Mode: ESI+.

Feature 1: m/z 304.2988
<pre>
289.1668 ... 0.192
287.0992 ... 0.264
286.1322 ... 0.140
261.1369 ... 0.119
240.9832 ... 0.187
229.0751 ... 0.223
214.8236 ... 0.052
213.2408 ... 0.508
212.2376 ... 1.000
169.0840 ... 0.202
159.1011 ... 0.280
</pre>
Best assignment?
Ion formula probably C21H38N+. Some main peaks are unassigned, so the spectrum may be mixed. Retention time: 488 s.

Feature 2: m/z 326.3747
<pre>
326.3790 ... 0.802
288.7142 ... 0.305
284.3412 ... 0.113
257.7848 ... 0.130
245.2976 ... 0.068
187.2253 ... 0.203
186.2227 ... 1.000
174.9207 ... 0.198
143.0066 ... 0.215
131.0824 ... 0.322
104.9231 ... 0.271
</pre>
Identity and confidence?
Ion formula probably C22H48N+. A better scan would help confirm this. Retention time: 375 s.

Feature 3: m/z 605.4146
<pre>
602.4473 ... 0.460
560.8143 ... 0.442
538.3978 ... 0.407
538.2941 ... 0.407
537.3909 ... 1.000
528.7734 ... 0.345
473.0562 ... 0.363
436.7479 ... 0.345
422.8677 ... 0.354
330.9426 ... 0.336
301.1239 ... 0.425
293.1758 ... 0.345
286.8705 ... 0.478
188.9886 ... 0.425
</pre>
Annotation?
Ion formula probably C30H62NaO10+. This ion alone may not settle the call. Some main peaks are unassigned, so the spectrum may be mixed. Retention time: 389 s.

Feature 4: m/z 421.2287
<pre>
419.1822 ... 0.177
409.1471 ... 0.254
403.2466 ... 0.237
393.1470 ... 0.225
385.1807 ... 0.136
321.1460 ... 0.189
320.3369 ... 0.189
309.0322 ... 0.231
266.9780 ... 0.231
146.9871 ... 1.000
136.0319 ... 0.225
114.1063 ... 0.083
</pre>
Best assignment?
Ion formula probably C18H39NaO7P+. A better scan would help confirm this. Some main peaks are unassigned, so the spectrum may be mixed. Retention time: 367 s.

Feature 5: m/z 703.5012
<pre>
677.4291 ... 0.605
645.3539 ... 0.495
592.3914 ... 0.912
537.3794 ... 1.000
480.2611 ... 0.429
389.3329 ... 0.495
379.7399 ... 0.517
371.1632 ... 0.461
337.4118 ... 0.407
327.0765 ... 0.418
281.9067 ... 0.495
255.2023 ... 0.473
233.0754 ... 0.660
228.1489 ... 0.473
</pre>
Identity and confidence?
Unassigned. Retention time: 447 s.

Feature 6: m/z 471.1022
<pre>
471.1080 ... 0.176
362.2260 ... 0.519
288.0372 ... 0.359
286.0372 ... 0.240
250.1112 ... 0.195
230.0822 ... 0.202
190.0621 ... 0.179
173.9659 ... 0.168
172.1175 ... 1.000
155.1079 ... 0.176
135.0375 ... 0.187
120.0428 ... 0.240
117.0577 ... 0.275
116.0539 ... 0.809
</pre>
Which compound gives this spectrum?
No confident match or formula. Retention time: 482 s.

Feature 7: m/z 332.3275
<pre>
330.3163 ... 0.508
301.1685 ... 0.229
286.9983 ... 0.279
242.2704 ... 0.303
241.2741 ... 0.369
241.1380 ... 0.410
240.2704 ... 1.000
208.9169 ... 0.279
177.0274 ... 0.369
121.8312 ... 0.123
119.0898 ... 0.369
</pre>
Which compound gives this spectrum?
Composition C23H42N+; not identified further. A better scan would help confirm this. Retention time: 361 s.

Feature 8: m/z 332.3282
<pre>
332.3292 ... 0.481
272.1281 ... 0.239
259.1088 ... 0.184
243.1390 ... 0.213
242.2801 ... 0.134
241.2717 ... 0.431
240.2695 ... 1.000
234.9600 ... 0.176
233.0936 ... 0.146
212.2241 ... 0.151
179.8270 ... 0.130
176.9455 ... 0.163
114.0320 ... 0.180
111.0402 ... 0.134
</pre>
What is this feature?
Tentatively Benzyl-dimethyl-tetradecylammonium, CCCCCCCCCCCCCC[N+](C)(C)Cc1ccccc1 or a related isomer (C23H42N, [M]+). Some main peaks are unassigned, so the spectrum may be mixed. Retention time: 360 s.

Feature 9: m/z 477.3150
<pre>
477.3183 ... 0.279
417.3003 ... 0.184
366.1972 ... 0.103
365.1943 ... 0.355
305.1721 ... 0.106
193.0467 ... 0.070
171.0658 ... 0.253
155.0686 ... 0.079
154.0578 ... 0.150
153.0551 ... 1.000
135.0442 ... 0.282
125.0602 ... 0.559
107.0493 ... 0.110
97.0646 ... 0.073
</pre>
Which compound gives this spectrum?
Likely formula C26H46O6 ([M+Na]+, ion C26H46NaO6+). Confidence 0.88. Retention time: 480 s.
Candidates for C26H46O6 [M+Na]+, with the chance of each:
CCCCC(CC)COC(=O)C1CCC(OC(C)=O)CC1C(=O)OCC(CC)CCCC (in silico) 6%
CCCCC(CC)COC(=O)C1CC(OC(C)=O)CC(C(=O)OCC(CC)CCCC)C1 (in silico) 4%
none of these 90%
Annotated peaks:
97.0646: C6H9O+
107.0493: C7H7O+
125.0602: C7H9O2+
135.0442: C8H7O2+
153.0551: C8H9O3+
155.0686: C6H12NaO3+
171.0658: C8H11O4+
193.0467: C8H10NaO4+
305.1721: C16H26NaO4+
365.1943: C18H30NaO6+
477.3183: C26H46NaO6+ precursor

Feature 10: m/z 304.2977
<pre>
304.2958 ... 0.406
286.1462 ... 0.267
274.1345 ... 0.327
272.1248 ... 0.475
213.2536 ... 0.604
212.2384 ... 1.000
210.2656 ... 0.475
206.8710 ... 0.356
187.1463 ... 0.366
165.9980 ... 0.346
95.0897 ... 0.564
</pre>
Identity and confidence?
Tentatively Benzododecinium, CCCCCCCCCCCC[N+](C)(C)Cc1ccccc1 or a related isomer (C21H38N, [M]+). Some main peaks are unassigned, so the spectrum may be mixed. Retention time: 467 s.

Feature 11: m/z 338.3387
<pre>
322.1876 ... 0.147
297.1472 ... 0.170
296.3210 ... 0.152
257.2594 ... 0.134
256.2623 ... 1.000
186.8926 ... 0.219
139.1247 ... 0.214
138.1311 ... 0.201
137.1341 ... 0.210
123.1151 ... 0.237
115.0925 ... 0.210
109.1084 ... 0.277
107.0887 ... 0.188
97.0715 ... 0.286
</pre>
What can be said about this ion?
Ion formula probably C22H44NO+. A better scan would help confirm this. Some main peaks are unassigned, so the spectrum may be mixed. Retention time: 482 s.

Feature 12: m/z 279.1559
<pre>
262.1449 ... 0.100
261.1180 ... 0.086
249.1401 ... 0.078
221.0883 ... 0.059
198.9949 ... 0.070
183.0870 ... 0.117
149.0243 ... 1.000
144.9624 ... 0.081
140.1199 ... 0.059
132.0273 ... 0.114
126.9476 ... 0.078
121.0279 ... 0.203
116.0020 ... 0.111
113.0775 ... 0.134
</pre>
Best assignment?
Likely formula C16H22O4 ([M+H]+, ion C16H23O4+). A better scan would help confirm this. Confidence 0.82. Retention time: 379 s.
Candidates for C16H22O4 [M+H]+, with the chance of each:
Diisobutyl phthalate, CC(C)COC(=O)c1ccccc1C(=O)OCC(C)C 15%
Octyl hydrogen phthalate, CCCCCCCCOC(=O)c1ccccc1C(=O)O 9%
Dibutyl phthalate, CCCCOC(=O)c1ccccc1C(=O)OCCCC 6%
Butyl isobutyl phthalate, CCCCOC(=O)c1ccccc1C(=O)OCC(C)C 3%
none of these 67%
Annotated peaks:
121.0279: C7H5O2+
149.0243: C8H5O3+

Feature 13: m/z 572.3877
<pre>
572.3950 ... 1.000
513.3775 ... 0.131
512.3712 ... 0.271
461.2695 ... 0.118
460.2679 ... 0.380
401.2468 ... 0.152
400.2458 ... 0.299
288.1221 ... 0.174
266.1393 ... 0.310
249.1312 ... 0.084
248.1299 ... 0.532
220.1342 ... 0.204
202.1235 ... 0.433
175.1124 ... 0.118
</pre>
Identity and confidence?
Neutral losses: C2H4O2 to 512.3712. Formula candidates: C29H54N3O8+ (score 0.11, explains 92%). Retention time: 487 s.

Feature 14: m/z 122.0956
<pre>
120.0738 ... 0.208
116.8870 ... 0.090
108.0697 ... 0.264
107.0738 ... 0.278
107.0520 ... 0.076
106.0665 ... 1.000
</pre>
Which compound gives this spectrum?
Formula candidates: C8H12N+ (score 0.66, explains 50%). The first would be C8H11N as [M+H]+. Retention time: 471 s.

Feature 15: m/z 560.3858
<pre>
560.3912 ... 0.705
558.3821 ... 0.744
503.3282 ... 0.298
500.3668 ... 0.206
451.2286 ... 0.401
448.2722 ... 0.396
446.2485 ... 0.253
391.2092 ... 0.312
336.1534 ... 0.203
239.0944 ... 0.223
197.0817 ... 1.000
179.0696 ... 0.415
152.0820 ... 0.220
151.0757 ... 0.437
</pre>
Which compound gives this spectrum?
Likely formula C31H55NO6 ([M+Na]+, ion C31H55NNaO6+). A better scan would help confirm this. Confidence 0.74. Retention time: 475 s.
Annotated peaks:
151.0757: C9H11O2+
197.0817: C10H13O4+
391.2092: C20H32NaO6+
446.2485: C23H37NNaO6+
448.2722: C23H39NNaO6+
500.3668: C29H51NNaO4+ (loss of C2H4O2)
560.3912: C31H55NNaO6+ precursor

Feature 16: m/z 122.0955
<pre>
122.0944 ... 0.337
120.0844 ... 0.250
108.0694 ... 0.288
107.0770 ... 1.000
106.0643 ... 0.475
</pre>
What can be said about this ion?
Composition C8H12N+; not identified further. A better scan would help confirm this. Some main peaks are unassigned, so the spectrum may be mixed. Retention time: 479 s.

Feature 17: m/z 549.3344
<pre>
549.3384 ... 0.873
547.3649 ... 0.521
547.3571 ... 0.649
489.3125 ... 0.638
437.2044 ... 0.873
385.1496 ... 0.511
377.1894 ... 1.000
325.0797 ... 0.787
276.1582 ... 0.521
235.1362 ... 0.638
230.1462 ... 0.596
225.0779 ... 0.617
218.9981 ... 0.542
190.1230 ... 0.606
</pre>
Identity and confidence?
Neutral losses: C2H4O2 to 489.3125. Retention time: 443 s.

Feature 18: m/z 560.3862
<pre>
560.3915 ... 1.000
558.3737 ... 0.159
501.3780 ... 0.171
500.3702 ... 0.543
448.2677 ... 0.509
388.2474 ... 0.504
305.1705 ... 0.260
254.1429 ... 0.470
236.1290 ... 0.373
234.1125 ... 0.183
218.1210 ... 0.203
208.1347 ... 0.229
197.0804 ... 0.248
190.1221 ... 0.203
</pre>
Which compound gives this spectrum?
Likely formula C31H55NO6 ([M+Na]+, ion C31H55NNaO6+). Confidence 0.79. Retention time: 480 s.
Annotated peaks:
208.1347: C12H18NO2+
305.1705: C16H26NaO4+
388.2474: C21H35NNaO4+
448.2677: C23H39NNaO6+
500.3702: C29H51NNaO4+ (loss of C2H4O2)
560.3915: C31H55NNaO6+ precursor

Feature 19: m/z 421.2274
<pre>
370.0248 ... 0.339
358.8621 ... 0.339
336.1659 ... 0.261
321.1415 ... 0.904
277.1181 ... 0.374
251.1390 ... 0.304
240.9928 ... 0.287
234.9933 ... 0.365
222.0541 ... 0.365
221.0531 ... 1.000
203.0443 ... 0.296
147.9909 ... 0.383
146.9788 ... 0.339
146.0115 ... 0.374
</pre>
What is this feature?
Ion formula probably C18H39NaO7P+. Retention time: 365 s.

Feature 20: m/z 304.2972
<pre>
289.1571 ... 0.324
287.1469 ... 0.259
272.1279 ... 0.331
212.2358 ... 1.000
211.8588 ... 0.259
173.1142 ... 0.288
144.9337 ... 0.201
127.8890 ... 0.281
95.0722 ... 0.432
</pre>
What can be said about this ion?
Tentatively Benzododecinium, CCCCCCCCCCCC[N+](C)(C)Cc1ccccc1 or a related isomer (C21H38N, [M]+). Some main peaks are unassigned, so the spectrum may be mixed. Retention time: 468 s.

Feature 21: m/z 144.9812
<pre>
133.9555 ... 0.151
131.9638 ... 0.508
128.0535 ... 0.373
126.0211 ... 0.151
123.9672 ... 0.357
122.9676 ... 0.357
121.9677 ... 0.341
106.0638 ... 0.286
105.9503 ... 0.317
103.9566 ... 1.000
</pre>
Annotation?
Ion formula probably C5H2N2NaS+. A better scan would help confirm this. Some main peaks are unassigned, so the spectrum may be mixed. Retention time: 471 s.

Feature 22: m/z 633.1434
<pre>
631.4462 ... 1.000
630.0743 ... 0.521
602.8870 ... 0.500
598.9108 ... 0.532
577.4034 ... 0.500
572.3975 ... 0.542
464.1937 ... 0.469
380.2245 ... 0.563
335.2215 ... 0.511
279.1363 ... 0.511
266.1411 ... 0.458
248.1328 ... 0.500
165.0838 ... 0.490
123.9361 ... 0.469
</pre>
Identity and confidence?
Ion formula probably C27H30NaO16+. A better scan would help confirm this. Some main peaks are unassigned, so the spectrum may be mixed. Retention time: 470 s.

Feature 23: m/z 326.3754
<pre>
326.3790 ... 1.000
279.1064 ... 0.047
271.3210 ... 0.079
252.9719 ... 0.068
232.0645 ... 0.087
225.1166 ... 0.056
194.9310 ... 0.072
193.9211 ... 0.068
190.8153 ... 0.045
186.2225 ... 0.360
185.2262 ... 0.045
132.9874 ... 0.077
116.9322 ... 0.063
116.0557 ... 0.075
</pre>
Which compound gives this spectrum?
Tentatively Didecyl-dimethylammonium, CCCCCCCCCC[N+](C)(C)CCCCCCCCCC or a related isomer (C22H48N, [M]+). Retention time: 373 s.

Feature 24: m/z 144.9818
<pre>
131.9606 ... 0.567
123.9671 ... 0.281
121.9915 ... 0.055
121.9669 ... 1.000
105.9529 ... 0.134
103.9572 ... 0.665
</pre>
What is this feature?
Likely inorganic or metal-containing ion. Confidence 0.80. Retention time: 488 s.

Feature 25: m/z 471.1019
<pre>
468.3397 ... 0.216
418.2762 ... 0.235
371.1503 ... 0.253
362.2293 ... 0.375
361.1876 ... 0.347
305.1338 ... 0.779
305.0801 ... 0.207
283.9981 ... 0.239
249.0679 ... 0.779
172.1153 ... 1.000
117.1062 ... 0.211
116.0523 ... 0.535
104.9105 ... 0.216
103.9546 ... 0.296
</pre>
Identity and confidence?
No annotation. Retention time: 485 s.

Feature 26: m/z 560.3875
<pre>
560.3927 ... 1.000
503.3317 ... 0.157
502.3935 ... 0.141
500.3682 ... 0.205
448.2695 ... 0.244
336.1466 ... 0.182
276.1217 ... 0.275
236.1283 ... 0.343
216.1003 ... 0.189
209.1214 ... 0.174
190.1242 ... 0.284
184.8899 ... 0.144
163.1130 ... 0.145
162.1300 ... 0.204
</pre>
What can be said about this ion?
Likely formula C31H55NO6 ([M+Na]+, ion C31H55NNaO6+). A better scan would help confirm this. Confidence 0.78. Retention time: 482 s.
Annotated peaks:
162.1300: C11H16N+
163.1130: C11H15O+
190.1242: C12H16NO+
336.1466: C15H23NNaO6+
448.2695: C23H39NNaO6+
500.3682: C29H51NNaO4+ (loss of C2H4O2)
503.3317: C28H48NaO6+ (loss of C3H7N)
560.3927: C31H55NNaO6+ precursor

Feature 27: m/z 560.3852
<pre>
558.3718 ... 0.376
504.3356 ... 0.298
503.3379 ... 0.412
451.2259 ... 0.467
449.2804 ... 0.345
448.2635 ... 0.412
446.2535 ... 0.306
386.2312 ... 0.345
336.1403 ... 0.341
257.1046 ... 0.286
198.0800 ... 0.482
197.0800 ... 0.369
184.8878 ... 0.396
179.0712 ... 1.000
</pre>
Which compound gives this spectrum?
Likely formula C31H55NO6 ([M+Na]+, ion C31H55NNaO6+). A better scan would help confirm this. Confidence 0.71. Retention time: 474 s.
Annotated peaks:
179.0712: C10H11O3+
257.1046: C12H17O6+
336.1403: C15H23NNaO6+
386.2312: C21H33NNaO4+
446.2535: C23H37NNaO6+
448.2635: C23H39NNaO6+
503.3379: C28H48NaO6+ (loss of C3H7N)
504.3356: C27H47NNaO6+ (loss of C4H8)

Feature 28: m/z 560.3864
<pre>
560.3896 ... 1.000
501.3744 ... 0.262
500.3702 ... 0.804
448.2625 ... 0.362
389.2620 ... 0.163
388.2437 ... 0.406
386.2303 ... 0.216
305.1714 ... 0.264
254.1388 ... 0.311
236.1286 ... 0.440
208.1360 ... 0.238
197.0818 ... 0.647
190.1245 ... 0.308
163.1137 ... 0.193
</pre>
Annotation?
Likely formula C31H55NO6 ([M+Na]+, ion C31H55NNaO6+). Confidence 0.79. Retention time: 479 s.
Annotated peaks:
163.1137: C11H15O+
190.1245: C12H16NO+
197.0818: C10H13O4+
208.1360: C12H18NO2+
305.1714: C16H26NaO4+
386.2303: C21H33NNaO4+
388.2437: C21H35NNaO4+
500.3702: C29H51NNaO4+ (loss of C2H4O2)
560.3896: C31H55NNaO6+ precursor

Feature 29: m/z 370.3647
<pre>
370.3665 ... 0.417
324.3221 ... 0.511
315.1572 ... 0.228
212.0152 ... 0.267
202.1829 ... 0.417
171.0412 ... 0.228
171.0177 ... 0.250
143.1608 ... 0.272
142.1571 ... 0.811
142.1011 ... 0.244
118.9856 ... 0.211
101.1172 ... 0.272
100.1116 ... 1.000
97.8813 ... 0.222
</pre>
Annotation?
Ion formula probably C23H48NO2+. A better scan would help confirm this. Some main peaks are unassigned, so the spectrum may be mixed. Retention time: 367 s.

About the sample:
MS platform: maXis
Study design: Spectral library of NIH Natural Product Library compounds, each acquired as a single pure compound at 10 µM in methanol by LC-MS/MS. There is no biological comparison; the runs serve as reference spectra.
Run type: standard
Method: Bruker maXis qTOF, positive ESI, C18 reversed phase LC-MS/MS
Material: natural product library compound MLS001049144
Dataset: NIH Natural Products Library
Repository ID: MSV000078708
